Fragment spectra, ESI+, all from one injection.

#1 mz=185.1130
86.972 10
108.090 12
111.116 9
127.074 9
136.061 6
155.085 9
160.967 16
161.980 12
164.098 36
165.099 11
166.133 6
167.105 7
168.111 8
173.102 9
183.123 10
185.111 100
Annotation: No annotation. RT 115 s.

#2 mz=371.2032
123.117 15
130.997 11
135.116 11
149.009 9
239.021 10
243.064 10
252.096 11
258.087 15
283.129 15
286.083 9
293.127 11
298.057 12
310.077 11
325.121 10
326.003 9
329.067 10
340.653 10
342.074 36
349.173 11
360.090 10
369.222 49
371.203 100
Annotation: Small ions: 135.116 C10H15+, 123.117 C9H15+. RT 265 s.

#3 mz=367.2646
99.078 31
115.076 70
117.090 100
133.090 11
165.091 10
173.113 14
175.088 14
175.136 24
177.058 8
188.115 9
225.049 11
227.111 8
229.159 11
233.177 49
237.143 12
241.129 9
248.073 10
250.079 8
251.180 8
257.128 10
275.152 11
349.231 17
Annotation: Small ions: 115.076 C6H11O2+. RT 226 s.

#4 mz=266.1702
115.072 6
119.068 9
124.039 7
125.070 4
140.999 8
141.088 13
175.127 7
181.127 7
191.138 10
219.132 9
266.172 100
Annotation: Composition C13H25NNaO3+; not identified further. This ion alone may not settle the call. RT 257 s.

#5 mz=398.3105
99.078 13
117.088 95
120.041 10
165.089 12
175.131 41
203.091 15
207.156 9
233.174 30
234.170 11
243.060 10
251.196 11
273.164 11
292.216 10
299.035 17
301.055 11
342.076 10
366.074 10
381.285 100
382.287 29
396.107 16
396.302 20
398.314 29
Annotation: Neutral losses: NH3 to 381.285. RT 271 s.

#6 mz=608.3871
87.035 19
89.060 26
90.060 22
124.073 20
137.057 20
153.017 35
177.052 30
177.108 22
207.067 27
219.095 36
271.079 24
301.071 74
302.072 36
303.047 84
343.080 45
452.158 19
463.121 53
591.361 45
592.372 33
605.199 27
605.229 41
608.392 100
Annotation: Neutral losses: NH3 to 591.361. Small ions: 89.060 C4H9O2+. Possible markers: 89.060 (polyethylene glycol unit). RT 153 s.

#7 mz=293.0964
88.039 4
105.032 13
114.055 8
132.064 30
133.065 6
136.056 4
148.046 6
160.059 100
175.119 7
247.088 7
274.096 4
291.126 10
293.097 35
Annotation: Tentatively EDTA, O=C(O)CN(CCN(CC(=O)O)CC(=O)O)CC(=O)O (C10H16N2O8, [M+H]+). (p = 0.58). RT 23 s.
Ranked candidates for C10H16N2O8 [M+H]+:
EDTA, O=C(O)CN(CCN(CC(=O)O)CC(=O)O)CC(=O)O 58%
EDDS, O=C(O)CC(NCCNC(CC(=O)O)C(=O)O)C(=O)O 3%
none of these 39%
Peak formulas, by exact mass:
88.039 C3H6NO2+
105.032 C7H5O+
114.055 C5H8NO2+
132.064 C5H10NO3+
160.059 C6H10NO4+
293.097 C10H17N2O8+ precursor

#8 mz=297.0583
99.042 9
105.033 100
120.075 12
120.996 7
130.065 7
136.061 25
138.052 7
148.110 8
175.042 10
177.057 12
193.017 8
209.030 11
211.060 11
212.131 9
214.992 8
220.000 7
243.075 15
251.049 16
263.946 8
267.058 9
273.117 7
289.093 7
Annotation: No annotation. RT 35 s.

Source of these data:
Acquired on: maXis 4G
Run type: blank
Study: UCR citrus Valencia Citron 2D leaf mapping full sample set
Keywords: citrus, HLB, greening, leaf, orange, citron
